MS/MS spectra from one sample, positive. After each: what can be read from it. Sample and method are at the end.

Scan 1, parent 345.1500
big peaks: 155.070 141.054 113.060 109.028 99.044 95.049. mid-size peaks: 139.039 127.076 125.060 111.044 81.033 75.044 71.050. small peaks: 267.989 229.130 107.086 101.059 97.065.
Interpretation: Low-mass fragments fit 155.070 C8H11O3+, 141.054 C7H9O3+, 139.039 C7H7O3+, 127.076 C7H11O2+, 125.060 C7H9O2+, 113.060 C6H9O2+, 111.044 C6H7O2+, 109.028 C6H5O2+, 101.059 C5H9O2+, 99.044 C5H7O2+, 97.065 C6H9O+, 95.049 C6H7O+, 81.033 C5H5O+, 75.044 C3H7O2+, 71.050 C4H7O+. No formula scored well. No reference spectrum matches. RT = 5.1 min

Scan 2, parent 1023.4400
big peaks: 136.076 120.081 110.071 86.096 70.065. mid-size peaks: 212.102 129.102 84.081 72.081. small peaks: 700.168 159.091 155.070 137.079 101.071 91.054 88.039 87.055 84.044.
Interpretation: Low-mass fragments fit 159.091 C10H11N2+, 155.070 C8H11O3+, 136.076 C8H10NO+, 129.102 C6H13N2O+, 120.081 C8H10N+, 110.071 C5H8N3+, 101.071 C4H9N2O+, 91.054 C7H7+, 88.039 C3H6NO2+, 87.055 C3H7N2O+, 86.096 C5H12N+, 84.081 C5H10N+, 84.044 C4H6NO+, 72.081 C4H10N+, 70.065 C4H8N+. No formula scored well. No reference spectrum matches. RT = 4.5 min

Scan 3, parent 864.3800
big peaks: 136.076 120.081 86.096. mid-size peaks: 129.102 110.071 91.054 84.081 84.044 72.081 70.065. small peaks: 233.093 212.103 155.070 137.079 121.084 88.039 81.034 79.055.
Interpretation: Low-mass fragments fit 155.070 C8H11O3+, 136.076 C8H10NO+, 129.102 C6H13N2O+, 120.081 C8H10N+, 110.071 C5H8N3+, 91.054 C7H7+, 88.039 C3H6NO2+, 86.096 C5H12N+, 84.081 C5H10N+, 84.044 C4H6NO+, 81.034 C5H5O+, 79.055 C6H7+, 72.081 C4H10N+, 70.065 C4H8N+. No formula scored well. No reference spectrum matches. RT = 4.5 min

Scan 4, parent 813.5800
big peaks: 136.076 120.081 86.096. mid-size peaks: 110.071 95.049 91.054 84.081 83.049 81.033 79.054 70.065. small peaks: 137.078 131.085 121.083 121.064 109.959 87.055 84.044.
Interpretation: Low-mass fragments fit 136.076 C8H10NO+, 131.085 C10H11+, 120.081 C8H10N+, 110.071 C5H8N3+, 95.049 C6H7O+, 91.054 C7H7+, 87.055 C3H7N2O+, 86.096 C5H12N+, 84.081 C5H10N+, 84.044 C4H6NO+, 83.049 C5H7O+, 81.033 C5H5O+, 79.054 C6H7+, 70.065 C4H8N+. No formula scored well. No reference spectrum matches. RT = 4.5 min

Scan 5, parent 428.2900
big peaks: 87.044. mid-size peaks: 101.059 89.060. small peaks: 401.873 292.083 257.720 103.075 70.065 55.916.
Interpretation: Candidate ion formulas, none certain: C25H38N3O3+ (75% of fragment height). The first would be C25H37N3O3 as [M+H]+. Under C25H38N3O3+: main product ions: 101.059 C5H9O2+, 87.044 C4H7O2+, 70.065 C4H8N+. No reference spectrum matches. RT = 3.6 min

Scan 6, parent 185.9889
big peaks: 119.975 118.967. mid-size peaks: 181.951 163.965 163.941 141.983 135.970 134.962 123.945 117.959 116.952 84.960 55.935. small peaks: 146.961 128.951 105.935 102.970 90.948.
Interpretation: Likely inorganic or metal-containing ion. RT = 12.0 min

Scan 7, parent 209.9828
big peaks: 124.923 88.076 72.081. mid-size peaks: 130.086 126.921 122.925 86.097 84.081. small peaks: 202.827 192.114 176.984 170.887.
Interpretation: No formula scored well. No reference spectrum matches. RT = 0.2 min

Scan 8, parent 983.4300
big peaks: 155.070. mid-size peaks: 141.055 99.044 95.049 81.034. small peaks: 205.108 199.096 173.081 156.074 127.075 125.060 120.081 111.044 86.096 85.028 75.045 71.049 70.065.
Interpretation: Low-mass fragments fit 155.070 C8H11O3+, 141.055 C7H9O3+, 125.060 C7H9O2+, 99.044 C5H7O2+, 95.049 C6H7O+, 85.028 C4H5O2+, 81.034 C5H5O+, 70.065 C4H8N+. No formula scored well. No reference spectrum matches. RT = 5.2 min

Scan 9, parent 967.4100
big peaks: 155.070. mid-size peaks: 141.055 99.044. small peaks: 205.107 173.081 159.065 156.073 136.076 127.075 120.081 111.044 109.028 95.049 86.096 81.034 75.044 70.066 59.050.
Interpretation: Low-mass fragments fit 173.081 C8H13O4+, 159.065 C7H11O4+, 155.070 C8H11O3+, 141.055 C7H9O3+, 136.076 C8H10NO+, 120.081 C8H10N+, 111.044 C6H7O2+, 99.044 C5H7O2+, 95.049 C6H7O+, 81.034 C5H5O+, 70.066 C4H8N+, 59.050 C3H7O+. No formula scored well. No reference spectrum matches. RT = 4.7 min

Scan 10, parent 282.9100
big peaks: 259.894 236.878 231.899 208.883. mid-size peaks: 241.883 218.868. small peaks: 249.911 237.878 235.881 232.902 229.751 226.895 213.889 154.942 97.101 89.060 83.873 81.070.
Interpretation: Likely inorganic or metal-containing ion. RT = 7.5 min

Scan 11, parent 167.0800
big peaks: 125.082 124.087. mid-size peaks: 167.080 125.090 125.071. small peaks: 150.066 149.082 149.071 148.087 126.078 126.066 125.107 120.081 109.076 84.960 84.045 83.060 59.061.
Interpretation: Low-mass fragments fit 126.066 C5H8N3O+, 125.082 C5H9N4+, 125.071 C6H9N2O+, 109.076 C6H9N2+, 84.045 C4H6NO+, 83.060 C4H7N2+, 59.061 C2H7N2+. No formula scored well. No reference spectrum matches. RT = 9.1 min

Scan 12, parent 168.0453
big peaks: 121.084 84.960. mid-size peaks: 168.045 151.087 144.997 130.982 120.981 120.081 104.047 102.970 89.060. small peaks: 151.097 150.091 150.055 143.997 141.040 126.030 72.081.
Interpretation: Ion formula C6H11NNaOS+; adduct and structure open. Another ion of the same compound would help confirm this. RT = 0.4 min

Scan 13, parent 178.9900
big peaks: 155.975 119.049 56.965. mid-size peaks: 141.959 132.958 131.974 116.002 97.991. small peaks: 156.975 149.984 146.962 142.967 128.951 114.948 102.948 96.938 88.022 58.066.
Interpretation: Likely inorganic or metal-containing ion. RT = 4.5 min

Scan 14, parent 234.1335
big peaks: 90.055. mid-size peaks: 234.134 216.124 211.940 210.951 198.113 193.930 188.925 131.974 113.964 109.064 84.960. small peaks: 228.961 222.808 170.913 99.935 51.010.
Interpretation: Likely formula C10H19NO5 ([M+H]+, ion C10H20NO5+). RT = 1.0 min

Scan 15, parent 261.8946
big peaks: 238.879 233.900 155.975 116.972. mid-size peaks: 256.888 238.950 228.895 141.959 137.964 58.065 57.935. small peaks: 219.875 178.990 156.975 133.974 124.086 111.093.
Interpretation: Likely inorganic or metal-containing ion. RT = 11.9 min

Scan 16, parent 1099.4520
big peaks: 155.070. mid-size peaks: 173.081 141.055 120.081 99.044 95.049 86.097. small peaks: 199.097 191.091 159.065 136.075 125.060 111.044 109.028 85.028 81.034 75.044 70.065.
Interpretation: Low-mass fragments fit 155.070 C8H11O3+, 141.055 C7H9O3+, 120.081 C8H10N+, 111.044 C6H7O2+, 109.028 C6H5O2+, 99.044 C5H7O2+, 95.049 C6H7O+, 86.097 C5H12N+, 85.028 C4H5O2+, 70.065 C4H8N+. No formula scored well. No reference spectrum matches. RT = 5.1 min

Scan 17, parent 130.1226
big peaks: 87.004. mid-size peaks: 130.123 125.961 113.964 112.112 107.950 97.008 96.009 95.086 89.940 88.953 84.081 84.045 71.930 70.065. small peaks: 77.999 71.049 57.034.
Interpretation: Likely formula C7H15NO ([M+H]+, ion C7H16NO+). Much of the strong signal is not assigned to this ion. RT = 0.6 min

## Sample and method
Organism or sample type: Homo sapiens
Mass spectrometer: Q Exactive
Time: 10:00 h
Extract: 80% methanol
Material: saliva
Data set: SEED - Saliva Dataset
